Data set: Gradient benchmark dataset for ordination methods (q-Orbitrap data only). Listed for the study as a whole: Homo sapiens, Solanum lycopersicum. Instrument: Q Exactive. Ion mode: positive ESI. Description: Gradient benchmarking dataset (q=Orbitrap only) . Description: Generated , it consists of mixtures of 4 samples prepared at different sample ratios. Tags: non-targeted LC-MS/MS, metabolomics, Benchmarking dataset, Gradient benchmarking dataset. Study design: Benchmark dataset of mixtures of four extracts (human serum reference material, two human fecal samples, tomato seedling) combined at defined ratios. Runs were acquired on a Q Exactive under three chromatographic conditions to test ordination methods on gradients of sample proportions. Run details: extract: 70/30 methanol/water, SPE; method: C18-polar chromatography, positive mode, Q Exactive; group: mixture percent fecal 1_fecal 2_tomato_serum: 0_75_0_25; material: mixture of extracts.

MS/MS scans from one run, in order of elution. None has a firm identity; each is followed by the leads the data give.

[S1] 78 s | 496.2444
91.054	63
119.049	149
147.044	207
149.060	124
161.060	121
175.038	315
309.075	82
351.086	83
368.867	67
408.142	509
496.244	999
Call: Likely formula C27H33N3O6 ([M+H]+, ion C27H34N3O6+).
Peak assignments: m/z 496.244 C27H34N3O6+ precursor; m/z 351.086 C20H15O6+; m/z 309.075 C18H13O5+; m/z 175.038 C10H7O3+; m/z 161.060 C10H9O2+; m/z 149.060 C9H9O2+; m/z 147.044 C9H7O2+; m/z 119.049 C8H7O+; m/z 91.054 C7H7+
Ranked candidates for C27H33N3O6 [M+H]+: 9% COc1c2ccc(c1OC)Oc1cc(ccc1O)C=CC(=O)NCCCNCCCCNC(=O)C=C2; 6% COc1ccc2cc1Oc1cc(cc(OC)c1O)C=CC(=O)NCCCCNCCCNC(=O)C=C2; 4% COc1cc2ccc1Oc1cc(cc(OC)c1O)C=CC(=O)NCCCCNCCCNC(=O)C=C2 (in silico); 3% COc1cc2ccc1Oc1cc(cc(OC)c1O)C=CC(=O)NCCCNCCCCNC(=O)C=C2 (in silico); 78% none of these

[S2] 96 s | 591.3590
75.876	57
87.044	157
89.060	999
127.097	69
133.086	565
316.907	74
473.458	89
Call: Likely HO-PEG13-OH, OCCOCCOCCOCCOCCOCCOCCOCCOCCOCCOCCOCCOCCO or a close isomer (C26H54O14, [M+H]+). Class: Organooxygen compounds.
Peak assignments: m/z 133.086 C6H13O3+; m/z 89.060 C4H9O2+; m/z 87.044 C4H7O2+
Ranked candidates for C26H54O14 [M+H]+: 47% HO-PEG13-OH, OCCOCCOCCOCCOCCOCCOCCOCCOCCOCCOCCOCCOCCO; 53% none of these

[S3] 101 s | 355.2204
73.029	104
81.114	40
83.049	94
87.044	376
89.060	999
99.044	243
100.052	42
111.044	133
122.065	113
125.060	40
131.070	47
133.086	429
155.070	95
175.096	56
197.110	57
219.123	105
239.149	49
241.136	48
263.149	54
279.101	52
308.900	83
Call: By mass alone: 155.070 C8H11O3+, 133.086 C6H13O3+, 111.044 C6H7O2+, 99.044 C5H7O2+, 89.060 C4H9O2+, 87.044 C4H7O2+, 83.049 C5H7O+, 73.029 C3H5O2+.

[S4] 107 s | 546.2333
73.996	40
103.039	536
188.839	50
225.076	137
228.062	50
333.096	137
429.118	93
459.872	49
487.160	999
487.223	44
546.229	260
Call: Losses from the precursor: C3H9N to 487.160. By mass alone: 103.039 C4H7O3+.

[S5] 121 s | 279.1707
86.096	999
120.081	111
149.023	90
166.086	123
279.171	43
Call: Likely H-Leu-Phe-OH, CC(C)CC(N)C(=O)NC(Cc1ccccc1)C(=O)O or a close isomer (C15H22N2O3, [M+H]+). Class: Carboxylic acids and derivatives.
Peak assignments: m/z 279.171 C15H23N2O3+ precursor; m/z 166.086 C9H12NO2+; m/z 149.023 C8H5O3+; m/z 120.081 C8H10N+; m/z 86.096 C5H12N+
Ranked candidates for C15H22N2O3 [M+H]+: 26% H-Leu-Phe-OH, CC(C)CC(N)C(=O)NC(Cc1ccccc1)C(=O)O; 6% H-Ile-Phe, CCC(C)C(N)C(=O)NC(Cc1ccccc1)C(=O)O; 68% none of these

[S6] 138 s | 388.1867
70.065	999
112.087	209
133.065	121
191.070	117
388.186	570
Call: Tentative composition C20H26N3O5+. Another ion of the same compound would help confirm this.
Peak assignments: m/z 388.186 C20H26N3O5+ precursor; m/z 191.070 C11H11O3+; m/z 133.065 C9H9O+; m/z 112.087 C5H10N3+; m/z 70.065 C4H8N+

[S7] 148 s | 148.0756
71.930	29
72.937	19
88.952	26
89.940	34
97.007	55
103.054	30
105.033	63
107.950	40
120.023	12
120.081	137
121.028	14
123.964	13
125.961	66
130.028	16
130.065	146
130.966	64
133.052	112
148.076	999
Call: Tentative composition C9H10NO+. This spectrum alone may not be enough to confirm it.
Peak assignments: m/z 148.076 C9H10NO+ precursor; m/z 133.052 C8H7NO+•; m/z 130.065 C9H8N+ loss of H2O; m/z 120.081 C8H10N+ loss of CO; m/z 105.033 C7H5O+ loss of C2H5N; m/z 103.054 C8H7+ loss of CH3NO
Ranked candidates for C9H9NO [M+H]+: 15% 3-methyl-1H-indol-2-ol, Cc1c(O)[nH]c2ccccc12; 85% none of these

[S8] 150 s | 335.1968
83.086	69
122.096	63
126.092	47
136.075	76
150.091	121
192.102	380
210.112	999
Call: Tentative composition C18H27N2O4+.
Peak assignments: m/z 210.112 C11H16NO3+; m/z 192.102 C11H14NO2+; m/z 150.091 C9H12NO+; m/z 136.075 C8H10NO+; m/z 126.092 C7H12NO+; m/z 122.096 C8H12N+; m/z 83.086 C6H11+

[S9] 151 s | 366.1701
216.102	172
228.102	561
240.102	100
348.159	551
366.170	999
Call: Ion formula C22H24NO4+; adduct and structure open. A better scan would help confirm this.
Peak assignments: m/z 366.170 C22H24NO4+ precursor; m/z 348.159 C22H22NO3+ loss of H2O; m/z 240.102 C15H14NO2+; m/z 228.102 C14H14NO2+; m/z 216.102 C13H14NO2+

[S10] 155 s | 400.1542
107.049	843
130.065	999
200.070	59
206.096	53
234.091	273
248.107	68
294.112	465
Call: Tentative composition C25H22NO4+. Another ion of the same compound would help confirm this.
Peak assignments: m/z 294.112 C18H16NO3+; m/z 248.107 C17H14NO+; m/z 234.091 C16H12NO+; m/z 206.096 C15H12N+; m/z 200.070 C12H10NO2+; m/z 130.065 C9H8N+; m/z 107.049 C7H7O+

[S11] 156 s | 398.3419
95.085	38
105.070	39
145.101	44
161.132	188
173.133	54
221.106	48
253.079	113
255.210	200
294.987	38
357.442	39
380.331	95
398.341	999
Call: Ion formula C27H44NO+; adduct and structure open. Class: Steroids and steroid derivatives.
Peak assignments: m/z 398.341 C27H44NO+ precursor; m/z 380.331 C27H42N+ loss of H2O; m/z 255.210 C19H27+; m/z 173.133 C13H17+; m/z 161.132 C12H17+; m/z 145.101 C11H13+; m/z 105.070 C8H9+; m/z 95.085 C7H11+
Ranked candidates: 30% Tomatidine, CC1CCC2(NC1)OC1CC3C4CCC5CC(O)CCC5(C)C4CCC3(C)C1C2C as [M+H-H2O]+; 4% CC1CCC2(CC3C(CC4C5CC=C6CC(C)CCC6(C)C5CCC34C)O2)NC1 as [M+H]+; 66% none of these

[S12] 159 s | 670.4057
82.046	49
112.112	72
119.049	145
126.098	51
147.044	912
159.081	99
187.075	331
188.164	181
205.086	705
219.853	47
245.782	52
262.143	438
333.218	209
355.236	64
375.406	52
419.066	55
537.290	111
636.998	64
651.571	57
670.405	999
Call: Tentative formulas, best first: C37H56N3O8+ 0.16. By mass alone: 112.112 C7H14N+.

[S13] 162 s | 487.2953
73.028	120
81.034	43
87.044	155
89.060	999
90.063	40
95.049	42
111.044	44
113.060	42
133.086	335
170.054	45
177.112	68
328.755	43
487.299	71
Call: Tentative formulas, best first: C22H47O9S+ 0.10. By mass alone: 133.086 C6H13O3+, 89.060 C4H9O2+, 87.044 C4H7O2+, 73.028 C3H5O2+.

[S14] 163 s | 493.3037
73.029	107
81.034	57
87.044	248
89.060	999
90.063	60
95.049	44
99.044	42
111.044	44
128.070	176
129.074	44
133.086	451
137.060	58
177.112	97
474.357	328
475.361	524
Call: By mass alone: 133.086 C6H13O3+, 128.070 C6H10NO2+, 89.060 C4H9O2+, 87.044 C4H7O2+, 81.034 C5H5O+, 73.029 C3H5O2+.

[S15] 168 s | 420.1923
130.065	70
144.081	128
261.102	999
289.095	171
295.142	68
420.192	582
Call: Tentative composition C24H26N3O4+.
Peak assignments: m/z 420.192 C24H26N3O4+ precursor; m/z 261.102 C17H13N2O+; m/z 144.081 C10H10N+; m/z 130.065 C9H8N+

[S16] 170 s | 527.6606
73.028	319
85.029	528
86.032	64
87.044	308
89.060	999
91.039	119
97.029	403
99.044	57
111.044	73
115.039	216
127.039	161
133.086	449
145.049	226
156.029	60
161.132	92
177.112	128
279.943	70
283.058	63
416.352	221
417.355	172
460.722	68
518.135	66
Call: By mass alone: 161.132 C12H17+, 156.029 C6H6NO4+, 145.049 C6H9O4+, 133.086 C6H13O3+, 127.039 C6H7O3+, 115.039 C5H7O3+, 111.044 C6H7O2+, 99.044 C5H7O2+, 97.029 C5H5O2+, 91.039 C3H7O3+, 89.060 C4H9O2+, 87.044 C4H7O2+, 85.029 C4H5O2+, 73.028 C3H5O2+.

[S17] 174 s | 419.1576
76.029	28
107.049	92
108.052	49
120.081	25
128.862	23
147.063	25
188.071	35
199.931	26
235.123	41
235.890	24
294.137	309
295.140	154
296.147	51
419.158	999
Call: Likely formula C22H24N2O5 ([M+Na]+, ion C22H24N2NaO5+). Another ion of the same compound would help confirm this.
Peak assignments: m/z 419.158 C22H24N2NaO5+ precursor; m/z 235.123 C16H15N2+; m/z 188.071 C11H10NO2+; m/z 120.081 C8H10N+; m/z 107.049 C7H7O+

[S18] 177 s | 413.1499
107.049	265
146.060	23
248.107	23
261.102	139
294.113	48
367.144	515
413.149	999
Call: Likely formula C25H20N2O4 ([M+H]+, ion C25H21N2O4+).
Peak assignments: m/z 413.149 C25H21N2O4+ precursor; m/z 367.144 C24H19N2O2+ loss of CH2O2; m/z 261.102 C17H13N2O+; m/z 248.107 C17H14NO+; m/z 146.060 C9H8NO+; m/z 107.049 C7H7O+

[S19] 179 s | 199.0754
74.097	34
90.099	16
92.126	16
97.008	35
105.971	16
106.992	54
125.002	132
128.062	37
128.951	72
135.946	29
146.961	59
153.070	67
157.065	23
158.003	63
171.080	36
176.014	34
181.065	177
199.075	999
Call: Tentative composition C13H11O2+.
